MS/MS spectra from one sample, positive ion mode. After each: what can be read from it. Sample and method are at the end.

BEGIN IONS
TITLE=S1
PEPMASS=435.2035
435.2061 41 C23H31O8+ (precursor)
417.1938 39 C23H29O7+
399.1805 31 C23H27O6+
371.1888 25 C22H27O5+
339.1601 25 C21H23O4+
288.2908 92
223.0522 32
197.0550 33
195.0578 97
187.0759 30 C12H11O2+
177.0921 29 C11H13O2+
173.0970 29 C12H13O+
165.0923 25 C10H13O2+
161.0969 33 C11H13O+
159.0811 92 C11H11O+
157.1018 34 C12H13+
147.0812 26 C10H11O+
145.1023 30 C11H13+
135.0814 34
133.1019 40
131.0862 35 C10H11+
126.0922 27
123.0814 27
121.0658 28 C8H9O+
119.0863 27 C9H11+
109.0657 64 C7H9O+
107.0864 34 C8H11+
105.0710 33 C8H9+
97.0658 27 C6H9O+
95.0867 41 C7H11+
95.0504 30 C6H7O+
93.0708 30 C7H9+
85.0294 26 C4H5O2+
83.0865 28 C6H11+
83.0502 27 C5H7O+
81.0710 100 C6H9+
END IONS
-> Likely formula C23H30O8 ([M+H]+, ion C23H31O8+). (p = 0.84). Retention 443 s.

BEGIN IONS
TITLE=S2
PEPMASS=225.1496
225.1492 78 C13H21O3+ (precursor)
207.1385 28 C13H19O2+
207.1023 48
197.1542 23 C12H21O2+
193.0868 24
180.1753 93
179.1072 30 C11H15O2+
165.0917 100 C10H13O2+
165.0554 36
163.1487 49 C12H19+
161.0967 27 C11H13O+
147.0810 29 C10H11O+
137.0967 26 C9H13O+
125.0967 21 C8H13O+
123.1176 23 C9H15+
123.0811 36
121.1019 47
121.0656 24 C8H9O+
119.0863 28 C9H11+
111.0812 22 C7H11O+
109.1020 27 C8H13+
109.0656 43 C7H9O+
107.0864 55 C8H11+
105.0707 22 C8H9+
99.0449 30 C5H7O2+
97.1021 32 C7H13+
97.0657 27 C6H9O+
95.0864 58 C7H11+
95.0501 28 C6H7O+
93.0708 55 C7H9+
83.0866 55 C6H11+
81.0709 60 C6H9+
79.0553 25 C6H7+
69.0710 30 C5H9+
67.0553 32 C5H7+
55.0554 24 C4H7+
END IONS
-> Likely formula C13H20O3 ([M+H]+, ion C13H21O3+). (p = 0.84). Retention 444 s.

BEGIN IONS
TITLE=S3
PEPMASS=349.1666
349.1671 48 C19H25O6+ (precursor)
331.1938 18
331.1559 29 C19H23O5+
317.1501 47
313.1451 11 C19H21O4+
303.1615 27 C18H23O4+
289.1462 15 C17H21O4+
285.1513 13 C18H21O3+
285.1241 100
271.1349 15 C17H19O3+
257.1558 19 C17H21O2+
257.1305 93
243.1372 15
229.1250 12 C15H17O2+
201.1289 11 C14H17O+
201.0915 12 C13H13O2+
187.1123 12 C13H15O+
173.1330 13 C13H17+
173.0970 12 C12H13O+
171.1173 14 C13H15+
159.1176 16 C12H15+
157.1018 13 C12H13+
145.1017 15 C11H13+
135.0811 14
133.1018 14
123.0812 16
121.1019 13
119.0861 15 C9H11+
109.1019 13 C8H13+
109.0656 16 C7H9O+
107.0865 16 C8H11+
105.0706 14 C8H9+
95.0864 17 C7H11+
93.0708 17 C7H9+
83.0504 12 C5H7O+
81.0710 13 C6H9+
END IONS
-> Likely formula C19H24O6 ([M+H]+, ion C19H25O6+). (p = 0.78). Retention 447 s.

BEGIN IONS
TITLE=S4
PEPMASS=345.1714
345.1717 66 C20H25O5+ (precursor)
327.1603 30 C20H23O4+
303.1612 16 C18H23O4+
299.1661 27 C19H23O3+
287.1291 27 C17H19O4+
285.1498 29 C18H21O3+
281.1544 14 C19H21O2+
271.1695 12 C18H23O2+
267.1387 12 C18H19O2+
261.1135 17 C15H17O4+
257.1546 13 C17H21O2+
243.1386 12 C16H19O2+
239.1443 16 C17H19O+
230.1874 41
229.1834 100
219.1027 18 C13H15O3+
215.1636 17
214.1597 58
194.0855 12
176.0748 15
159.0812 12 C11H11O+
157.1019 14 C12H13+
129.0556 13 C6H9O3+
123.0812 13
121.1019 12
119.0862 13 C9H11+
111.0814 13 C7H11O+
109.1020 14 C8H13+
109.0657 18 C7H9O+
107.0864 17 C8H11+
101.0605 12 C5H9O2+
95.0865 15 C7H11+
93.0710 16 C7H9+
83.0502 14 C5H7O+
81.0709 14 C6H9+
69.0346 18 C4H5O+
END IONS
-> Likely formula C20H24O5 ([M+H]+, ion C20H25O5+). (p = 0.81). Retention 448 s.

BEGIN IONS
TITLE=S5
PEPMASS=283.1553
265.1450 100 C15H21O4+
251.1290 33 C14H19O4+
247.1334 54 C15H19O3+
233.1173 36 C14H17O3+
223.1318 87
219.1379 36
205.1230 84 C13H17O2+
191.1073 47 C12H15O2+
187.1127 35 C13H15O+
185.0818 57 C9H13O4+
177.1279 43 C12H17O+
177.0916 34 C11H13O2+
167.0711 38 C9H11O3+
163.1123 45 C11H15O+
159.1176 42 C12H15+
149.0967 42 C10H13O+
145.1018 35 C11H13+
137.0967 42 C9H13O+
135.0808 34
133.1018 35
123.0813 77
121.1019 51
119.0864 42 C9H11+
115.1238 97
109.1022 44 C8H13+
109.0656 60 C7H9O+
107.0864 57 C8H11+
105.0709 33 C8H9+
101.0608 45 C5H9O2+
99.0450 70 C5H7O2+
97.0658 49 C6H9O+
95.0865 56 C7H11+
95.0501 52 C6H7O+
93.0709 51 C7H9+
81.0710 45 C6H9+
71.0504 34 C4H7O+
END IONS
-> Likely formula C15H22O5 ([M+H]+, ion C15H23O5+). (p = 0.88). Retention 450 s.
Structure candidates for C15H22O5 [M+H]+, most likely first: CC1CCC2C(C)(C=O)OC3OC4(C)CCC1C32OO4 0.10; artemisinin, CC1CCC2C(C)C(=O)OC3OC4(C)CCC1C32OO4 0.10; CC1CCC2CC(=O)OC3(C)OC4(C)CCC1C23OO4 0.04; CC1CCC23OOC(C)(O2)C2OC3(C1)C(C)C(=O)C2C 0.04; none of these 0.72

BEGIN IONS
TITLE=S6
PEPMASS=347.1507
347.1503 100 C19H23O6+ (precursor)
329.1762 81
329.1397 45 C19H21O5+
311.1658 38
301.1808 37
301.1155 30
287.1654 41
287.1303 30 C17H19O4+
283.1705 41
269.1537 34 C18H21O2+
255.1391 29 C17H19O2+
241.1220 39
227.1436 32 C16H19O+
227.1077 37 C15H15O2+
213.1280 31 C15H17O+
199.1127 30 C14H15O+
197.1330 29 C15H17+
183.1171 29 C14H15+
173.0965 31 C12H13O+
171.1172 40 C13H15+
159.1174 33 C12H15+
149.0966 32 C10H13O+
145.1018 36 C11H13+
135.0807 31
133.1016 38
121.1019 41
121.0657 34 C8H9O+
119.0863 47 C9H11+
109.1017 33 C8H13+
109.0655 37 C7H9O+
107.0865 43 C8H11+
105.0706 34 C8H9+
97.0657 30 C6H9O+
95.0864 40 C7H11+
93.0708 38 C7H9+
81.0709 40 C6H9+
END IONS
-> The ion is C19H23O6+. A better scan would help confirm this. (p = 0.98). Retention 451 s.

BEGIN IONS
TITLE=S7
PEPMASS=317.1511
317.1472 11
303.0476 5
302.0434 32
299.1662 5
286.1287 8
285.1245 57 C16H17N2O3+
258.1334 11
257.1296 100 C15H17N2O2+
243.1139 11 C14H15N2O2+
229.1356 17 C14H17N2O+
212.1074 5 C14H14NO+
END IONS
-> Likely formula C17H20N2O4 ([M+H]+, ion C17H21N2O4+). (p = 0.81). Retention 452 s.

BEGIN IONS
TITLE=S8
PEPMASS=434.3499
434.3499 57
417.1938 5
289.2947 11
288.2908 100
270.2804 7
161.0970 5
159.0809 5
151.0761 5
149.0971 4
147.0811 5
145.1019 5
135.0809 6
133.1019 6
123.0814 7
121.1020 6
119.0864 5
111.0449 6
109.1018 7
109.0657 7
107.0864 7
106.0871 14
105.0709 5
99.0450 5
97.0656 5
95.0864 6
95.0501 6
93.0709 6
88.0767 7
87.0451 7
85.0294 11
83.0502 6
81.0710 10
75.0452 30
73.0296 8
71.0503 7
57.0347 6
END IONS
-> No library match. Formula candidates: C23H48NO6+ 0.74. Under C23H48NO6+: assigned ions: 288.2908 C17H38NO2+, 270.2804 C17H36NO+, 161.0970 C11H13O+, 159.0809 C11H11O+, 151.0761 C9H11O2+, 149.0971 C10H13O+, 147.0811 C10H11O+, 145.1019 C11H13+, 119.0864 C9H11+, 111.0449 C6H7O2+, 109.1018 C8H13+, 109.0657 C7H9O+, 107.0864 C8H11+, 105.0709 C8H9+, 99.0450 C5H7O2+, 97.0656 C6H9O+, 95.0864 C7H11+, 95.0501 C6H7O+, 93.0709 C7H9+, 87.0451 C4H7O2+, 85.0294 C4H5O2+, 83.0502 C5H7O+, 81.0710 C6H9+, 75.0452 C3H7O2+, 73.0296 C3H5O2+, 71.0503 C4H7O+, 57.0347 C3H5O+. Neutral losses: C6H10O4 to 288.2908. Retention 453 s.

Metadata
Source given for the study: environmental samples
Sample metadata: material: algae extract 45% in marine DOM; method: laboratory 12; extract: PPL solid-phase extraction
Project: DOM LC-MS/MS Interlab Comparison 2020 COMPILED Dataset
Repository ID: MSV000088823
